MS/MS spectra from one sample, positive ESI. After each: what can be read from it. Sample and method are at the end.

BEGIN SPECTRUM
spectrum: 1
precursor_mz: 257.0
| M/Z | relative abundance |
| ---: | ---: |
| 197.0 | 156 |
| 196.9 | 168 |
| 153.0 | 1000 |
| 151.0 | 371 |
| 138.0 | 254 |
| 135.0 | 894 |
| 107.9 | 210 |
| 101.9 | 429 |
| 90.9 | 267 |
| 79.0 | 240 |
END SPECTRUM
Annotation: Likely inorganic or metal-containing ion. This scan alone may not settle the call. (p = 0.76). Eluted at 2.7 min.

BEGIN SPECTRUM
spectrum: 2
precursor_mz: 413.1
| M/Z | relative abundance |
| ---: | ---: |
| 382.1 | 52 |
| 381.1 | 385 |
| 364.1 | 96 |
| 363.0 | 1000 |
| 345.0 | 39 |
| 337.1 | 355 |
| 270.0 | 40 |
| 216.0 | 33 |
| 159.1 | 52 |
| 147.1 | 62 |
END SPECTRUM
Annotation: Likely formula C19H18O9 ([M+Na]+, ion C19H18NaO9+). (p = 0.72). Eluted at 2.7 min.

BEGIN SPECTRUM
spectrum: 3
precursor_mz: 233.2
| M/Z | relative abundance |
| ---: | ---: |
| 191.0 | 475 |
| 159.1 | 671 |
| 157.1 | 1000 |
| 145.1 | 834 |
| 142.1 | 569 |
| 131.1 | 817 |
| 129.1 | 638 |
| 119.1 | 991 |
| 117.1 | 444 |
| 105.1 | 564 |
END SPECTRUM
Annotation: Ion formula probably C15H21O2+. (p = 0.55). Eluted at 3.6 min.

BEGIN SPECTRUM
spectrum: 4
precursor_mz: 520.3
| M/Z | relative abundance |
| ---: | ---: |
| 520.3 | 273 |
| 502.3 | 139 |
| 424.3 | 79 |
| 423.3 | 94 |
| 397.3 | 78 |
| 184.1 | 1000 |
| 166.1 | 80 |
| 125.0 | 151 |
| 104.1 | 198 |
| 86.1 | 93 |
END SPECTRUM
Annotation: Ion formula probably C26H51NO7P+. This scan alone may not settle the call. (p = 0.62). Eluted at 3.8 min.

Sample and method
MS platform: Maxis II HD Bruker q-TOF
Preparation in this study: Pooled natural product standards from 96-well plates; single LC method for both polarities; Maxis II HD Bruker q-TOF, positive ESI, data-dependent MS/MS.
Study design: A library of pure natural product standards isolated from various species was analyzed by untargeted LC-MS/MS in positive ion mode to build spectral libraries. of 96-well plates were pooled by column, and blank runs are included.
Run type: standard
Dataset: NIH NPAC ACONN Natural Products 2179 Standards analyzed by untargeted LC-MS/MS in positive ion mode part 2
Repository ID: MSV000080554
